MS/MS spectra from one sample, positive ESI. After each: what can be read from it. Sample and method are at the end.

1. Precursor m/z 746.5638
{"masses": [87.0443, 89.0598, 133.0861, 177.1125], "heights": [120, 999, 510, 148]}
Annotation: Likely formula C37H76O13 ([M+NH4]+, ion C37H80NO13+). Class: Organooxygen compounds. (p = 0.89). Elutes at 433 s.
Annotated peaks: 177.1125 C8H17O4+; 133.0861 C6H13O3+; 89.0598 C4H9O2+; 87.0443 C4H7O2+
Ranked candidates for C37H76O13 [M+NH4]+: CCCCCCCCCCCCCOCCOCCOCCOCCOCCOCCOCCOCCOCCOCCOCCOCCO, p=0.46; CC(C)CCCCCCCCCCOCCOCCOCCOCCOCCOCCOCCOCCOCCOCCOCCOCCO, p=0.04; something else, p=0.50

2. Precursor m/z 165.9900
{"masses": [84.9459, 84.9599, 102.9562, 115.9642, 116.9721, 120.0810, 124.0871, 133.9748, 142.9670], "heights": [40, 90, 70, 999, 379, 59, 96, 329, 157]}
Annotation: Reads as inorganic or metal-containing ion. (p = 0.80). Elutes at 434 s.

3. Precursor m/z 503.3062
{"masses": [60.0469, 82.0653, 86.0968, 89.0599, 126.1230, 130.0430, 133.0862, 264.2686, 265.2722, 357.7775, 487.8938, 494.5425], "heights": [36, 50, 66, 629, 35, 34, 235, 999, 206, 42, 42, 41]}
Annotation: Ion formula C22H47O12+; adduct and structure open. This scan alone may not settle the call. Much of the strong signal is not assigned to this ion. Elutes at 435 s.

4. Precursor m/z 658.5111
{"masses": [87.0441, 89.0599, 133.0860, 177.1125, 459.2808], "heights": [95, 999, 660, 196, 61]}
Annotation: Likely formula C33H68O11 ([M+NH4]+, ion C33H72NO11+). Class: Organooxygen compounds. (p = 0.78). Elutes at 436 s.
Annotated peaks: 459.2808 C20H43O11+ (loss of C13H29N); 177.1125 C8H17O4+; 133.0860 C6H13O3+; 89.0599 C4H9O2+; 87.0441 C4H7O2+
Ranked candidates for C33H68O11 [M+NH4]+: C13-Alcohol-10-ethoxylate, CCCCCCCCCCCCCOCCOCCOCCOCCOCCOCCOCCOCCOCCOCCO, p=0.23; CCCCCCCCCCCC(C)OCCOCCOCCOCCOCCOCCOCCOCCOCCOCCO, p=0.20; CC(C)CCCCCCCCCCOCCOCCOCCOCCOCCOCCOCCOCCOCCOCCO, p=0.05; something else, p=0.52

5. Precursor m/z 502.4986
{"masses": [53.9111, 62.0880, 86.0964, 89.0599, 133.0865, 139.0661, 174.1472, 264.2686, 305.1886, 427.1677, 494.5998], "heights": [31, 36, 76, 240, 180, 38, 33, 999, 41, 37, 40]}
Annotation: Tentative composition C34H64NO+. (p = 0.50). Elutes at 436 s.
Annotated peaks: 264.2686 C18H34N+; 86.0964 C5H12N+

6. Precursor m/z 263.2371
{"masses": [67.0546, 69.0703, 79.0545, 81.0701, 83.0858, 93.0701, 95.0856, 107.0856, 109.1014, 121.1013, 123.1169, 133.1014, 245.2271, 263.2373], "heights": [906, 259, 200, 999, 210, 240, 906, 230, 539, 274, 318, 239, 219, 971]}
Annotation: Ion formula C18H31O+; adduct and structure open. Class: Fatty Acyls. (p = 1.00). Elutes at 438 s.
Annotated peaks: 263.2373 precursor; 245.2271 C18H29+ (loss of H2O); 133.1014 C10H13+ (loss of C8H18O); 123.1169 C9H15+ (loss of C9H16O); 121.1013 C9H13+ (loss of C9H18O); 109.1014 C8H13+ (loss of C10H18O); 107.0856 C8H11+ (loss of C10H20O); 95.0856 C7H11+ (loss of C11H20O); 93.0701 C7H9+ (loss of C11H22O); 83.0858 C6H11+ (loss of C12H20O); 81.0701 C6H9+ (loss of C12H22O); 79.0545 C6H7+ (loss of C12H24O); 69.0703 C5H9+ (loss of C13H22O); 67.0546 C5H7+ (loss of C13H24O)

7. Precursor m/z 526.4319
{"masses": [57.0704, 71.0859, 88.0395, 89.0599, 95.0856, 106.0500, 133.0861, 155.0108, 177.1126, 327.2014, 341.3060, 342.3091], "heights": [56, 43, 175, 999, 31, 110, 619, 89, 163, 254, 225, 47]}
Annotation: Likely formula C27H56O8 ([M+NH4]+, ion C27H60NO8+). (p = 0.80). Elutes at 441 s.
Annotated peaks: 327.2014 C14H31O8+ (loss of C13H29N); 71.0859 C5H11+; 57.0704 C4H9+
Ranked candidates for C27H56O8 [M+NH4]+: CCCCCCCCCCCCCOCCOCCOCCOCCOCCOCCOCCO, p=0.22; CCCCCCCCCCCC(C)OCCOCCOCCOCCOCCOCCOCCO (in silico), p=0.06; CC(C)CCCCCCCCCCOCCOCCOCCOCCOCCOCCOCCO, p=0.04; something else, p=0.68

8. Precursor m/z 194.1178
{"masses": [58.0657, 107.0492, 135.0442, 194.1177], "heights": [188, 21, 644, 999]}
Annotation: [M]+ of C11H16NO2; best candidate, uncertain: (4-carboxyphenyl)methyl-trimethylazanium, C[N+](C)(C)Cc1ccc(C(=O)O)cc1. (p = 0.57). Elutes at 441 s.
Annotated peaks: 194.1177 precursor; 135.0442 C8H7O2+ (loss of C3H9N); 58.0657 C3H8N+ (loss of C8H8O2)
Ranked candidates for C11H16NO2 [M]+: (4-carboxyphenyl)methyl-trimethylazanium, C[N+](C)(C)Cc1ccc(C(=O)O)cc1, p=0.57; (3-carboxyphenyl)methyl-trimethylazanium, C[N+](C)(C)Cc1cccc(C(=O)O)c1, p=0.06; something else, p=0.37

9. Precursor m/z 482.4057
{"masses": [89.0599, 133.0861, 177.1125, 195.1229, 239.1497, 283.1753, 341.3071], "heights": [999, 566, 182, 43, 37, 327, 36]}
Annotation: Likely formula C25H52O7 ([M+NH4]+, ion C25H56NO7+). Class: Organooxygen compounds. (p = 0.89). Elutes at 442 s.
Annotated peaks: 283.1753 C12H27O7+ (loss of C13H29N); 195.1229 C8H19O5+
Ranked candidates for C25H52O7 [M+NH4]+: CCCCCCCCCCCCCOCCOCCOCCOCCOCCOCCO, p=0.27; CCCCCCCCCCCC(C)OCCOCCOCCOCCOCCOCCO (in silico), p=0.08; something else, p=0.65

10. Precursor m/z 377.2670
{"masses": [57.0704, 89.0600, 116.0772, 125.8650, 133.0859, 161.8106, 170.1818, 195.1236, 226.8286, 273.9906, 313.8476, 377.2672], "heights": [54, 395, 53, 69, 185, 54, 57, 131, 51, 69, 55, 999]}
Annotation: Likely the lipid MG 18:2 (C21H38O4, [M+Na]+). This ion alone may not settle the call. (p = 0.77). Elutes at 443 s.
Annotated peaks: 377.2672 precursor; 57.0704 C4H9+

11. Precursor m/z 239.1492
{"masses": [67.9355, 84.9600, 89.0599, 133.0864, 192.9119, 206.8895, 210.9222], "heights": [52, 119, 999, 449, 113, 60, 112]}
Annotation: [M+H]+ of C10H22O6, probably pentaethylene glycol, OCCOCCOCCOCCOCCO. Class: Organooxygen compounds. (p = 0.86). Elutes at 444 s.
Annotated peaks: 133.0864 C6H13O3+ (piece *CCOCCOCCO); 89.0599 C4H9O2+ (piece *CCOCCO)
Ranked candidates for C10H22O6 [M+H]+: pentaethylene glycol, OCCOCCOCCOCCOCCO, p=0.86; something else, p=0.14

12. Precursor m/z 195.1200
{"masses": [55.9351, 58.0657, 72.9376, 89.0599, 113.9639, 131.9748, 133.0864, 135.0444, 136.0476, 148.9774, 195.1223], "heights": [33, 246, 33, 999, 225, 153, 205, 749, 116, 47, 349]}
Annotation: Unknown. Elutes at 445 s.

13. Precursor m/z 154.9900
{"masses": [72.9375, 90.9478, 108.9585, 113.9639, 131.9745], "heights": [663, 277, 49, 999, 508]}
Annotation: Reads as inorganic or metal-containing ion. (p = 0.80). Elutes at 445 s.

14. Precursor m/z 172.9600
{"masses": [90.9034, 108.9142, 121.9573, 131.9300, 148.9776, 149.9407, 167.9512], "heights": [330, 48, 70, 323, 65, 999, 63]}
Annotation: Reads as inorganic or metal-containing ion. (p = 0.80). Elutes at 447 s.

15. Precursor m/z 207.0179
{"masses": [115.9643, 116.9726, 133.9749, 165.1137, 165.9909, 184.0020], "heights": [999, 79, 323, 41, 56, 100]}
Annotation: Reads as inorganic or metal-containing ion. This scan alone may not settle the call. (p = 0.78). Elutes at 452 s.

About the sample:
Species: Mus musculus
MS platform: Q Exactive
Material: esophagus
Method: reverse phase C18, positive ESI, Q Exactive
Extract: methanol-water (1:1)
Project: ABX 3D Mouse Plates 1-16
MassIVE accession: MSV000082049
